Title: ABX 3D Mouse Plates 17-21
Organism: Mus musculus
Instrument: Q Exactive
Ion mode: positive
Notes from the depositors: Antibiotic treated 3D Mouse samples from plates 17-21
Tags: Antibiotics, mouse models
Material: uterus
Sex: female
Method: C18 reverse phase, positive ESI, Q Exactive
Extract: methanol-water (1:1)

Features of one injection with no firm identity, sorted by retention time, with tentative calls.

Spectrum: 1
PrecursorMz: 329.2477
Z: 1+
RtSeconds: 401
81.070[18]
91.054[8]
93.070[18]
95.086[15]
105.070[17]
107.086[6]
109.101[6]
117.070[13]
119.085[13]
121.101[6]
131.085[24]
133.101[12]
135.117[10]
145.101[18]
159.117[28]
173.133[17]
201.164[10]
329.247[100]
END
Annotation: Tentatively the lipid FA 22:5;O (C22H34O3, [M+H-H2O]+).
Peak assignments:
- 329.247 C22H33O2+ (precursor)
- 201.164 C15H21+ (C7H12O2 lost)
- 173.133 C13H17+ (C9H16O2 lost)
- 159.117 C12H15+ (C10H18O2 lost)
- 145.101 C11H13+ (C11H20O2 lost)
- 135.117 C10H15+ (C12H18O2 lost)
- 133.101 C10H13+ (C12H20O2 lost)
- 131.085 C10H11+ (C12H22O2 lost)
- 121.101 C9H13+
- 119.085 C9H11+
- 117.070 C9H9+
- 109.101 C8H13+
- 107.086 C8H11+
- 105.070 C8H9+
- 95.086 C7H11+
- 93.070 C7H9+
- 91.054 C7H7+
- 81.070 C6H9+

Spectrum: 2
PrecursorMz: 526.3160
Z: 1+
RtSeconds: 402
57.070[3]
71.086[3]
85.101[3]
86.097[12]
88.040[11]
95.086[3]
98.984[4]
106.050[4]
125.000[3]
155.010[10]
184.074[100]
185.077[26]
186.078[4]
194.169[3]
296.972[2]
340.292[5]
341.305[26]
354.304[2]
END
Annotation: Tentatively the lipid LPS 18:0 (C24H48NO9P, [M+H]+).
Peak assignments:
- 341.305 C21H41O3+ (C3H8NO6P lost)
- 184.074 C5H15NO4P+
- 155.010 C3H8O5P+
- 106.050 C3H8NO3+
- 88.040 C3H6NO2+
- 86.097 C5H12N+

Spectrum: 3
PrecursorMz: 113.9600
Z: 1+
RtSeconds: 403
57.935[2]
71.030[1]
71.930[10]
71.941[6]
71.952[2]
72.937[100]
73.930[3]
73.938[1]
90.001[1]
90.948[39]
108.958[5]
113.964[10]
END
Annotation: Reads as inorganic or metal-containing ion.

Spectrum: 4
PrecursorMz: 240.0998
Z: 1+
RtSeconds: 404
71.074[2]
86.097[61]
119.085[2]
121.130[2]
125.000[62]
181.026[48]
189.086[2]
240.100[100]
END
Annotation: [M]+ of C8H19NO5P; a weak lead is C[N+](C)(C)CCOP(=O)(O)OCCC=O or something close to it. Likely class: Organic phosphoric acids and derivatives.
Chance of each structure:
- Glycero-3-phosphocholine, C[N+](C)(C)CCOP(=O)([O-])OCC(O)CO as [M+H-H2O]+ (0.30)
- C[N+](C)(C)CCOP(=O)(O)OCCC=O as [M]+ (0.21)
- C[N+](C)(C)CCOP(=O)([O-])OCC1CO1 as [M+H]+ (0.06)
- 2-oxopropyl 2-(trimethylazaniumyl)ethyl phosphate, CC(=O)COP(=O)([O-])OCC[N+](C)(C)C as [M]+ (0.06)
- not listed (0.37)
Peak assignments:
- 240.100 C8H19NO5P+ (precursor)
- 181.026 C5H10O5P+ (C3H9N lost)
- 125.000 C2H6O4P+ (C6H13NO lost)
- 86.097 C5H12N+ (C3H7O5P lost)

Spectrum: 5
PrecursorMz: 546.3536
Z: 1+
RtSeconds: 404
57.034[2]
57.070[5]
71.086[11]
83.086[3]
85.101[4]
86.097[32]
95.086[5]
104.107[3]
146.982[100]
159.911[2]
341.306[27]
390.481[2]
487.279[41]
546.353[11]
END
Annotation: Ion C26H54NNaO7P+, likely [M+Na]+ of C26H54NO7P; structure open. Likely class: Glycerophospholipids.
Peak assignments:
- 546.353 C26H54NNaO7P+ (precursor)
- 487.279 C23H45NaO7P+ (C3H9N lost)
- 341.306 C21H41O3+
- 146.982 C2H5NaO4P+
- 95.086 C7H11+
- 86.097 C5H12N+
- 71.086 C5H11+
- 57.070 C4H9+

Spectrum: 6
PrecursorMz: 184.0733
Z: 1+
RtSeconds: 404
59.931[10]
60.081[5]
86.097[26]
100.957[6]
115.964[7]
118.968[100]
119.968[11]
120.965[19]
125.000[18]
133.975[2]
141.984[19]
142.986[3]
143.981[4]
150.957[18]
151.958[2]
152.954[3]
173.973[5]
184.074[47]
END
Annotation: Composition C5H15NO4P+; not identified further. Some main peaks are unassigned, so the spectrum may be mixed.

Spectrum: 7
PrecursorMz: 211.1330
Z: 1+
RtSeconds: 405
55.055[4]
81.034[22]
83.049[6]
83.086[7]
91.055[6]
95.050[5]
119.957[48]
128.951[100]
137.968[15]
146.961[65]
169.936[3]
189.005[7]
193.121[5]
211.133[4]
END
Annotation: Ion C12H19O3+, likely [M+H]+ of C12H18O3; structure open. Some main peaks are unassigned, so the spectrum may be mixed.

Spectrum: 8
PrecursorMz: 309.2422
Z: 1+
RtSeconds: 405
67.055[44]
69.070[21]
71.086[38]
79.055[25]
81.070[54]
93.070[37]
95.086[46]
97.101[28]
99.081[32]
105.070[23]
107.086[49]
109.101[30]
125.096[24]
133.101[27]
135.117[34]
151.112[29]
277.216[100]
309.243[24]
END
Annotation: Probably FA 18:3;O methyl ester, C19H32O3, as [M+H]+.
Peak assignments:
- 309.243 C19H33O3+ (precursor)
- 277.216 C18H29O2+ (CH4O lost)
- 151.112 C10H15O+ (C9H18O2 lost)
- 135.117 C10H15+ (C9H18O3 lost)
- 133.101 C10H13+ (C9H20O3 lost)
- 125.096 C8H13O+ (C11H20O2 lost)
- 109.101 C8H13+
- 107.086 C8H11+
- 105.070 C8H9+
- 99.081 C6H11O+
- 97.101 C7H13+
- 95.086 C7H11+
- 93.070 C7H9+
- 81.070 C6H9+
- 79.055 C6H7+
- 71.086 C5H11+
- 69.070 C5H9+
- 67.055 C5H7+

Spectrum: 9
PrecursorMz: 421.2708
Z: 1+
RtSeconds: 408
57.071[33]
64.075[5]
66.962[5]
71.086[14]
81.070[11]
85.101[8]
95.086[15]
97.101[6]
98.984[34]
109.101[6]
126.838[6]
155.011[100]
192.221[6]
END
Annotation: Ion formula probably C21H42O6P+.
Chance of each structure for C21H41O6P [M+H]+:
- CPA(18:0/0:0), CCCCCCCCCCCCCCCCCC(=O)OCC1COP(=O)(O)O1 (0.41)
- not listed (0.59)
Peak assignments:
- 155.011 C3H8O5P+
- 109.101 C8H13+
- 98.984 H4O4P+
- 97.101 C7H13+
- 95.086 C7H11+
- 85.101 C6H13+
- 81.070 C6H9+
- 71.086 C5H11+
- 57.071 C4H9+

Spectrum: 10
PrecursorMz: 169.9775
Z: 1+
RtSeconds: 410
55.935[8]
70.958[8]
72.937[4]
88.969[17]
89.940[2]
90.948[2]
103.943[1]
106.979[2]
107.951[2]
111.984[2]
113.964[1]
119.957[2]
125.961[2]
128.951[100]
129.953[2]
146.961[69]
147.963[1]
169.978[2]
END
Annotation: Reads as inorganic or metal-containing ion.

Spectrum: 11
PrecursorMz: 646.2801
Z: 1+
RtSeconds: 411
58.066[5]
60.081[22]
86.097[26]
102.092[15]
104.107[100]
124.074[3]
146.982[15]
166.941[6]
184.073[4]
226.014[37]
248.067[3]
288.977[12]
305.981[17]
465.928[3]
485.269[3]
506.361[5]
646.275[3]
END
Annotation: By mass alone: 104.107 C5H14NO+, 102.092 C5H12NO+, 86.097 C5H12N+, 60.081 C3H10N+.

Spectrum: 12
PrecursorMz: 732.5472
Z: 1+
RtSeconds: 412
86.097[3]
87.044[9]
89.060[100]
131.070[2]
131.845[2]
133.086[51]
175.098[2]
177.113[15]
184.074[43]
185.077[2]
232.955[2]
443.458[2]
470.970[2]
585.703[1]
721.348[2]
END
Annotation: By mass alone: 133.086 C6H13O3+, 89.060 C4H9O2+, 87.044 C4H7O2+.

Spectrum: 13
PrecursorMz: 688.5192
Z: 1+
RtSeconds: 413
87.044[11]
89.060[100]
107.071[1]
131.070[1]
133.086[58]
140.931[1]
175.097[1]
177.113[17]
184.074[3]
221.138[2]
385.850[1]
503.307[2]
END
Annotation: Ion C34H74NO12+, likely [M+NH4]+ of C34H70O12; structure open. Likely class: Organooxygen compounds.
Chance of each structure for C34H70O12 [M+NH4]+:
- CCCCCCCCCCCCOCCOCCOCCOCCOCCOCCOCCOCCOCCOCCOCCO (0.36)
- CCCCCCCCCCC(C)OCCOCCOCCOCCOCCOCCOCCOCCOCCOCCOCCO (in silico) (0.04)
- not listed (0.60)
Peak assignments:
- 177.113 C8H17O4+
- 133.086 C6H13O3+
- 89.060 C4H9O2+
- 87.044 C4H7O2+

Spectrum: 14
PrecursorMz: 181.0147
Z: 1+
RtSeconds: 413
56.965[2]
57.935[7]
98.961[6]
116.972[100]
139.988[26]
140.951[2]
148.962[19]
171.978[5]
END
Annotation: Reads as inorganic or metal-containing ion.

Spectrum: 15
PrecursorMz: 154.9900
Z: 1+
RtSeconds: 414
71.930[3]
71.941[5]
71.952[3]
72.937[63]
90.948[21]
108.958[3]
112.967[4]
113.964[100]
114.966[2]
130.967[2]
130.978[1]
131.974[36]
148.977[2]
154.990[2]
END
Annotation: Reads as inorganic or metal-containing ion.

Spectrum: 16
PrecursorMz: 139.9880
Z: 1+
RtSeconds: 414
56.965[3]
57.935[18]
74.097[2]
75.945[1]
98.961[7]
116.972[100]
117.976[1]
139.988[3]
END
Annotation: Reads as inorganic or metal-containing ion. This scan alone may not settle the call.

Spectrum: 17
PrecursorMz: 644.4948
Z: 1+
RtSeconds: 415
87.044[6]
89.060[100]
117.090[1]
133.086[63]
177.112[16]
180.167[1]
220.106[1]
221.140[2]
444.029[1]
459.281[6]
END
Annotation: Ion C32H70NO11+, likely [M+NH4]+ of C32H66O11; structure open. Likely class: Organooxygen compounds.
Chance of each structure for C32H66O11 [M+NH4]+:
- CCCCCCCCCCCCOCCOCCOCCOCCOCCOCCOCCOCCOCCOCCO (0.37)
- CC(C)CC(C)CC(CC(C)C)OCCOCCOCCOCCOCCOCCOCCOCCOCCOCCO (0.06)
- CCCCCCCCCCC(C)OCCOCCOCCOCCOCCOCCOCCOCCOCCOCCO (in silico) (0.04)
- not listed (0.53)
Peak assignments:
- 459.281 C20H43O11+ (C12H27N lost)
- 177.112 C8H17O4+
- 133.086 C6H13O3+
- 89.060 C4H9O2+
- 87.044 C4H7O2+

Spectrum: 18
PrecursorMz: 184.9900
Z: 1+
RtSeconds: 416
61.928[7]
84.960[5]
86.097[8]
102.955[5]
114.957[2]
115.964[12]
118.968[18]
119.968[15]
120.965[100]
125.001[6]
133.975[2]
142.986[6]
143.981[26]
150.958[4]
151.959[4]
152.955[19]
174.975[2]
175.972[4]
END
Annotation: Reads as inorganic or metal-containing ion.

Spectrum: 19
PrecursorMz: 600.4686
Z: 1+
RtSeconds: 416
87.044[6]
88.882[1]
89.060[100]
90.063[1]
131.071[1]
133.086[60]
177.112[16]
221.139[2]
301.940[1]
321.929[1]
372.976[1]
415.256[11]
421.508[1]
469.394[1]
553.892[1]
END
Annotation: Likely Polidocanol, CCCCCCCCCCCCOCCOCCOCCOCCOCCOCCOCCOCCOCCO or a close isomer (C30H62O10, [M+NH4]+). Likely class: Organooxygen compounds.
Chance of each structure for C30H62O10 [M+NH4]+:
- Polidocanol, CCCCCCCCCCCCOCCOCCOCCOCCOCCOCCOCCOCCOCCO (0.86)
- not listed (0.14)
Peak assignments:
- 415.256 C18H39O10+ (C12H27N lost)
- 177.112 C8H17O4+
- 133.086 C6H13O3+
- 89.060 C4H9O2+
- 87.044 C4H7O2+

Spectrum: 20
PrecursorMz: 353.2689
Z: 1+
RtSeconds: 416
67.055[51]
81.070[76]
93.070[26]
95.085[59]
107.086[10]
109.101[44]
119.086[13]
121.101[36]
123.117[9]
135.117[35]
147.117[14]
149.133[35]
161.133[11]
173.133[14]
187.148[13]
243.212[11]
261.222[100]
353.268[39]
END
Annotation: Tentatively the lipid MG 18:3 (C21H36O4, [M+H]+).
Peak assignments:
- 353.268 C21H37O4+ (precursor)
- 261.222 C18H29O+ (C3H8O3 lost)
- 243.212 C18H27+ (C3H10O4 lost)
- 187.148 C14H19+ (C7H18O4 lost)
- 173.133 C13H17+ (C8H20O4 lost)
- 161.133 C12H17+ (C9H20O4 lost)
- 149.133 C11H17+
- 147.117 C11H15+
- 135.117 C10H15+
- 123.117 C9H15+
- 121.101 C9H13+
- 119.086 C9H11+
- 109.101 C8H13+
- 107.086 C8H11+
- 95.085 C7H11+
- 93.070 C7H9+
- 81.070 C6H9+
- 67.055 C5H7+

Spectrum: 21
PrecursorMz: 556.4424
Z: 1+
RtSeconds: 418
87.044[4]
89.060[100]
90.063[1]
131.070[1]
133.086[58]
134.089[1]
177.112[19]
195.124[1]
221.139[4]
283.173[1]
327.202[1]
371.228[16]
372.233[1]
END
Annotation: Likely Octaethylene glycol monododecyl ether, CCCCCCCCCCCCOCCOCCOCCOCCOCCOCCOCCOCCO or a close isomer (C28H58O9, [M+NH4]+). Likely class: Organooxygen compounds.
Chance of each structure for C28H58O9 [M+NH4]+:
- Octaethylene glycol monododecyl ether, CCCCCCCCCCCCOCCOCCOCCOCCOCCOCCOCCOCCO (0.74)
- not listed (0.26)
Peak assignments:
- 371.228 C16H35O9+ (C12H27N lost)
- 177.112 C8H17O4+
- 133.086 C6H13O3+
- 89.060 C4H9O2+
- 87.044 C4H7O2+

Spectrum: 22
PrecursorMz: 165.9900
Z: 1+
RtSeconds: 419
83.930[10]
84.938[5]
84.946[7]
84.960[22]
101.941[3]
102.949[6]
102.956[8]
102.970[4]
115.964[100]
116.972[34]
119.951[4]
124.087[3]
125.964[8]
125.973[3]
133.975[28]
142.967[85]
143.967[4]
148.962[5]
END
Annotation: Reads as inorganic or metal-containing ion.

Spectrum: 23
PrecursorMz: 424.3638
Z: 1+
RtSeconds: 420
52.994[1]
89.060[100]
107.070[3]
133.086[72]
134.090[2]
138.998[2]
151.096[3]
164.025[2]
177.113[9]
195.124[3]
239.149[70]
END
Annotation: Likely Laureth-5, CCCCCCCCCCCCOCCOCCOCCOCCOCCO or a close isomer (C22H46O6, [M+NH4]+). Likely class: Organooxygen compounds.
Chance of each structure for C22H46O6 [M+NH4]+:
- Laureth-5, CCCCCCCCCCCCOCCOCCOCCOCCOCCO (0.49)
- CCCCCCCCCCC(C)OCCOCCOCCOCCOCCO (0.17)
- CCCCCCCCCC(CC)OCCOCCOCCOCCOCCO (0.09)
- CCCCCCCC(CCCC)OCCOCCOCCOCCOCCO (0.04)
- not listed (0.21)
Peak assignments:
- 239.149 C10H23O6+ (C12H27N lost)

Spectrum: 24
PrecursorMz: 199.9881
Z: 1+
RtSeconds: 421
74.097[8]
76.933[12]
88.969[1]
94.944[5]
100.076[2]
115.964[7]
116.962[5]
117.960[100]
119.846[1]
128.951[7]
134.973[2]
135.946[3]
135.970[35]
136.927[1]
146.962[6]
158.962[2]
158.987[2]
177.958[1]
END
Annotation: Reads as inorganic or metal-containing ion.

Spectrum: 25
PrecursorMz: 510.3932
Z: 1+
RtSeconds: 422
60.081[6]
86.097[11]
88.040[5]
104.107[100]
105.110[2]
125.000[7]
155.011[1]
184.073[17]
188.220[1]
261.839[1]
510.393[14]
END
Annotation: Ion C26H57NO6P+, likely [M+H]+ of C26H56NO6P; structure open. Likely class: Glycerophospholipids.
Peak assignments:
- 510.393 C26H57NO6P+ (precursor)
- 184.073 C5H15NO4P+
- 125.000 C2H6O4P+
- 104.107 C5H14NO+
- 88.040 C3H6NO2+
- 86.097 C5H12N+
- 60.081 C3H10N+
